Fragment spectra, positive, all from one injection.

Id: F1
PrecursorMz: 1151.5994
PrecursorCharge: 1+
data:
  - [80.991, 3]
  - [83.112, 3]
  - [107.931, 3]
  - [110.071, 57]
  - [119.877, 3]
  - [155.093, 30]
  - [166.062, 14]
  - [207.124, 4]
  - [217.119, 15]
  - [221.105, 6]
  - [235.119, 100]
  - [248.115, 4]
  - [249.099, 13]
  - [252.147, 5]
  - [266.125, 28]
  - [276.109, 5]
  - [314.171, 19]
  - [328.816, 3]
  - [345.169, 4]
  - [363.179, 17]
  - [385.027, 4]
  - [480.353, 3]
Low-mass fragments fit 155.093 C6H11N4O+, 110.071 C5H8N3+. Possible markers: 110.071 (histidine immonium). tR 97 s.

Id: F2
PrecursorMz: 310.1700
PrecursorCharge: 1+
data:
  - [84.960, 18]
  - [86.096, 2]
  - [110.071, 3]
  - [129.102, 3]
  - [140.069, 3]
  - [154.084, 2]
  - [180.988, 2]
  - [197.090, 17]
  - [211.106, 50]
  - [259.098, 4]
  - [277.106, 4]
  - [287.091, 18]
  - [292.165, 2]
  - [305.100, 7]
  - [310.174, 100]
Low-mass fragments fit 129.102 C6H13N2O+, 110.071 C5H8N3+. tR 107 s.

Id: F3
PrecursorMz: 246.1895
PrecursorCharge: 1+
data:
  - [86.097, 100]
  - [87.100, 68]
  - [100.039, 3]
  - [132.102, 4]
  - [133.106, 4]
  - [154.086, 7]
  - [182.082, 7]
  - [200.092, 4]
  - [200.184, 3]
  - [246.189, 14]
Low-mass fragments fit 86.097 C5H12N+. Possible markers: 86.097 (leucine or isoleucine immonium). tR 117 s.

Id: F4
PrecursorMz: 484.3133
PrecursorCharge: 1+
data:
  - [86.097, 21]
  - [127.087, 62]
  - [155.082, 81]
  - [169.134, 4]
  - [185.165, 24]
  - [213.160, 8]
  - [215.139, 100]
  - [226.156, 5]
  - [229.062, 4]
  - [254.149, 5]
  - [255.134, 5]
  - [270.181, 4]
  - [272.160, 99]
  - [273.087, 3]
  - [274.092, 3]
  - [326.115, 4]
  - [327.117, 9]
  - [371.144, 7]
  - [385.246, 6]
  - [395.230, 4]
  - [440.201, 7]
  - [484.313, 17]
Tentatively CC(C)CC(NC(=O)C(N)C(C)C)C(=O)NCC(=O)N1CCCC1C(=O)NC(C(=O)O)C(C)C or a related isomer (C23H41N5O6, [M+H]+). (p = 0.50). tR 133 s.
Chance of each structure for C23H41N5O6 [M+H]+: CC(C)CC(NC(=O)C(N)C(C)C)C(=O)NCC(=O)N1CCCC1C(=O)NC(C(=O)O)C(C)C 20%; CCC(C)C(NC(=O)C(N)C(C)C)C(=O)NCC(=O)N1CCCC1C(=O)NC(C(=O)O)C(C)C (in silico) 4%; CCC(C)C(N)C(=O)NC(C(=O)NCC(=O)N1CCCC1C(=O)NC(C(=O)O)C(C)C)C(C)C (in silico) 3%; other 73%

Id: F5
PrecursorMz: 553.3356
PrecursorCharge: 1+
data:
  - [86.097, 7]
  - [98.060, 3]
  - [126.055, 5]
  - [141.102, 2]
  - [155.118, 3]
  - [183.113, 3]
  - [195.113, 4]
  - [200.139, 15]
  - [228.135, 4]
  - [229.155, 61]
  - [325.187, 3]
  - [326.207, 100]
Assigned ions: 326.207 C16H28N3O4+, 229.155 C11H21N2O3+. Tentatively CCC(C)C(NC(=O)C(N)CC(N)=O)C(=O)N1CCCC1C(=O)N1CCCC1C(=O)NC(CC(C)C)C(=O)O or a related isomer (C26H44N6O7, [M+H]+). Likely class: Polypeptides. (p = 0.53). tR 149 s.
Chance of each structure for C26H44N6O7 [M+H]+: CCC(C)C(NC(=O)C(N)CC(N)=O)C(=O)N1CCCC1C(=O)N1CCCC1C(=O)NC(CC(C)C)C(=O)O 30%; CCC(C)C(NC(=O)C1CCCN1C(=O)C1CCCN1C(=O)C(NC(=O)C(N)CC(N)=O)C(C)CC)C(=O)O (in silico) 10%; other 60%

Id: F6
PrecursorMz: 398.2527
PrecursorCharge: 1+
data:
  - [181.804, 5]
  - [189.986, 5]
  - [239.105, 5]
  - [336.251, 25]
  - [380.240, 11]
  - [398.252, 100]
Fragments: 380.240 C19H35NNaO5+, 336.251 C18H35NNaO3+. Best ion formula, uncertain: C19H37NNaO6+. (p = 0.83). tR 202 s.

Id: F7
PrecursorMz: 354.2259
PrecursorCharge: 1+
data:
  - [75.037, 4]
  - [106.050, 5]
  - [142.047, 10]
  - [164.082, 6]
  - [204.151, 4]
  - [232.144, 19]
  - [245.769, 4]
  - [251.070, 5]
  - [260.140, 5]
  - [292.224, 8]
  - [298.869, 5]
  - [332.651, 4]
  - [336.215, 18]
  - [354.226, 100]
Mass differences fit H2O to 336.215. Fragments: 336.215 C17H31NNaO4+, 292.224 C16H31NNaO2+, 142.047 C4H9NNaO3+, 106.050 C3H8NO3+. Best ion formula, uncertain: C17H33NNaO5+. (p = 0.65). tR 215 s.

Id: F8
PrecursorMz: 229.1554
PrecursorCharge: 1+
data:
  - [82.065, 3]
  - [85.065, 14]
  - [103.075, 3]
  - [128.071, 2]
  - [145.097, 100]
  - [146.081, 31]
Best ion formula, uncertain: C11H21N2O3+. (p = 0.84). tR 268 s.
Chance of each structure for C11H20N2O3 [M+H]+: Oximoaspergillimide, CC(C)CC(=O)NC(=O)C(CC(C)C)=NO 35%; other 65%

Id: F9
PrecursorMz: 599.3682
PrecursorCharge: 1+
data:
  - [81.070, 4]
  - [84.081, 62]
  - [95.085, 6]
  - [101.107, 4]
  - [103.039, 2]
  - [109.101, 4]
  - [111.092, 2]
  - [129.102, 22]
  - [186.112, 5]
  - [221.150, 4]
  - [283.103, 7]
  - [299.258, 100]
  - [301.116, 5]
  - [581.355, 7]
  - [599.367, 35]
Low-mass fragments fit 129.102 C6H13N2O+, 95.085 C7H11+, 84.081 C5H10N+. Possible markers: 84.081 (lysine or pipecolate immonium). Ranked ion formulas (unconfirmed): C29H51N4O9+ (100% of fragment height); C32H52N2NaO7+ (100% of fragment height). tR 278 s.

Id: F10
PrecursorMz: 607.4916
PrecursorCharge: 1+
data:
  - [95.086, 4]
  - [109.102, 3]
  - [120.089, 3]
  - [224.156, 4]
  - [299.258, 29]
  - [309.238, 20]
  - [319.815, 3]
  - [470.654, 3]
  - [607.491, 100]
Ion C35H68NaO6+, likely [M+Na]+ of C35H68O6; structure open. (p = 0.81). tR 444 s.

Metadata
Listed for the study as a whole: Pseudomonas, Bacillus
Acquired on: Q Exactive
Time: 48 h
Medium: LB agar
Project: Pseud Bac timecourse 2
Repository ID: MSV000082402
